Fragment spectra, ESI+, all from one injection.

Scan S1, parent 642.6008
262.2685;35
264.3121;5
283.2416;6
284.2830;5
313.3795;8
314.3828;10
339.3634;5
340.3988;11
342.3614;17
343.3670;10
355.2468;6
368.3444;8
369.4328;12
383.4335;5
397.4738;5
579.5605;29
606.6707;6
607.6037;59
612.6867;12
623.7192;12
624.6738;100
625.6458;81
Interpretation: Best ion formula, uncertain: C39H80NO5+. A better scan would help confirm this. Much of the strong signal is not assigned to this ion. Eluted at 3753 s.

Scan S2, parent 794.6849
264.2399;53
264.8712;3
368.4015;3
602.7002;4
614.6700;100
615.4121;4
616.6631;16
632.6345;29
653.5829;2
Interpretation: Likely the lipid HexCer 42:1;O2 (C48H93NO8, [M+H-H2O]+). Confidence 0.74. Eluted at 3763 s.
Fragment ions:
m/z 632.6345 C42H82NO2+

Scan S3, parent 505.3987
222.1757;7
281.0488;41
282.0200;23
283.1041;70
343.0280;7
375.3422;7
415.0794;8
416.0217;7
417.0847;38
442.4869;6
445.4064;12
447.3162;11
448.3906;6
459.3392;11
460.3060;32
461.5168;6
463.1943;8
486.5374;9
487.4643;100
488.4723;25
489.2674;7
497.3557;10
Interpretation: Best ion formula, uncertain: C30H53N2O4+. A better scan would help confirm this. Much of the strong signal is not assigned to this ion. Eluted at 3714 s.

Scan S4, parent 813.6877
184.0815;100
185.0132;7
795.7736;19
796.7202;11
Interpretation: Best ion formula, uncertain: C47H94N2O6P+. Another ion of the same compound would help confirm this. Eluted at 3691 s.

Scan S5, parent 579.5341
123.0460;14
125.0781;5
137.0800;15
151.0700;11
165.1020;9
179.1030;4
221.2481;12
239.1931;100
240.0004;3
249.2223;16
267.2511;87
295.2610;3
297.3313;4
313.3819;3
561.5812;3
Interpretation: Ion formula C37H71O4+; adduct and structure open. A better scan would help confirm this. Eluted at 3746 s.

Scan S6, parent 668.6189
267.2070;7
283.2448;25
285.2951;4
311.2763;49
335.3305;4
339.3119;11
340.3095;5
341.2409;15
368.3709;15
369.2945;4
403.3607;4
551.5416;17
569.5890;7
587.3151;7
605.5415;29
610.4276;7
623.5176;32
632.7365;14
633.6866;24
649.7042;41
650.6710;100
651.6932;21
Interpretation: Best ion formula, uncertain: C41H82NO5+. Eluted at 3761 s.

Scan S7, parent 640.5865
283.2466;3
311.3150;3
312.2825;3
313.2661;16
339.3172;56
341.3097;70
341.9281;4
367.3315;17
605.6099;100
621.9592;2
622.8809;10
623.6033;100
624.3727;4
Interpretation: Best ion formula, uncertain: C39H78NO5+. Much of the strong signal is not assigned to this ion. Eluted at 3756 s.

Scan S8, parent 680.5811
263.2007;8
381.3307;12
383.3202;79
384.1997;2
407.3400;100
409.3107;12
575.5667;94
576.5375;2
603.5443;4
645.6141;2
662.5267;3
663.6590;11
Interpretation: Best ion formula, uncertain: C41H78NO6+. Confidence 0.79. Eluted at 3760 s.
Fragment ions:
m/z 407.3400 C25H45NO3+•
m/z 263.2007 C17H27O2+

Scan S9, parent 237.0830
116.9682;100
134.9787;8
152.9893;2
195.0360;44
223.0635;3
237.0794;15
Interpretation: Probably not a sample metabolite as such: calcium adduct ion, CaC8H21O3S+. Confidence 0.93. Eluted at 3705 s.

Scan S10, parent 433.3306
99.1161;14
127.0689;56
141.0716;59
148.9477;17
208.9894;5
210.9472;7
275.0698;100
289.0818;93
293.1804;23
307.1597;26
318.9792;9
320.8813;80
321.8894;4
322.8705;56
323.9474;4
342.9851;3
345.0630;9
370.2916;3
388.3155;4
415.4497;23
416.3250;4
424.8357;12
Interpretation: Best ion formula, uncertain: C27H45O4+. Much of the strong signal is not assigned to this ion. Eluted at 3718 s.

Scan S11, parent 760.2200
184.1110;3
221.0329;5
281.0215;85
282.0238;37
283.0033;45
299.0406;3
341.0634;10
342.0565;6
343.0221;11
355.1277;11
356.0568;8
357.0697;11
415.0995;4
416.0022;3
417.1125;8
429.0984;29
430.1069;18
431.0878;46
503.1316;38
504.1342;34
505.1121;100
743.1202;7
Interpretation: Reads as siloxane background ion. A better scan would help confirm this. Confidence 0.93. Eluted at 3763 s.

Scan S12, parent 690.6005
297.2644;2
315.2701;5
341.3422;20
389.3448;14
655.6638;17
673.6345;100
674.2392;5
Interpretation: Ion formula C43H80NO5+; adduct and structure open. A better scan would help confirm this. Much of the strong signal is not assigned to this ion. Eluted at 3740 s.

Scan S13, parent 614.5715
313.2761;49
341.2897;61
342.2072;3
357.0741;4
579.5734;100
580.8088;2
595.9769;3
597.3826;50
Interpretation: Ion formula C37H76NO5+; adduct and structure open. A better scan would help confirm this. Much of the strong signal is not assigned to this ion. Eluted at 3746 s.

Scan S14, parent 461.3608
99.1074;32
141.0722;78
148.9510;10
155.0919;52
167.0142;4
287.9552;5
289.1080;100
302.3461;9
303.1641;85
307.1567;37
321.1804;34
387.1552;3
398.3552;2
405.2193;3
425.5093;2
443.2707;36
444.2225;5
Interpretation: Ion formula C29H49O4+; adduct and structure open. A better scan would help confirm this. Much of the strong signal is not assigned to this ion. Eluted at 3685 s.

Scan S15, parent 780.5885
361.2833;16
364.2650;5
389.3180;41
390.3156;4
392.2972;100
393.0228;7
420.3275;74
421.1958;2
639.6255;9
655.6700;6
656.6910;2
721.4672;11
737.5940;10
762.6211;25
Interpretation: Best ion formula, uncertain: C45H83NO7P+. A better scan would help confirm this. Eluted at 3754 s.

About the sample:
Organism: Mus musculus
Acquired on: LTQ Orbitrap Velos
Preparation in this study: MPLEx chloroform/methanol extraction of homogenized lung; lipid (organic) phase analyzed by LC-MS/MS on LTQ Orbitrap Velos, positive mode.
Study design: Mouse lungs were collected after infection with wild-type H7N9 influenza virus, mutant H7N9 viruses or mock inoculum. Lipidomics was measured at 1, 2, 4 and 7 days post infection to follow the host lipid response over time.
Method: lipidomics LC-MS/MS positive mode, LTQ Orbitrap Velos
Material: lung
Time: 7 days
Data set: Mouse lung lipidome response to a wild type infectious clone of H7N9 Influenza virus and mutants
